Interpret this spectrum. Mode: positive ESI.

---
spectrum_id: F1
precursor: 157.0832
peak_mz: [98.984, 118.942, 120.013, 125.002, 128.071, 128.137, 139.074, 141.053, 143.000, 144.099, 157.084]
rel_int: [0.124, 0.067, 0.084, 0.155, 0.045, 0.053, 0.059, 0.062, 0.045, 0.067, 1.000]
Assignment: Ion formula probably C6H14NaO3+. Another ion of the same compound would help confirm this. Eluted at 0.8 min.
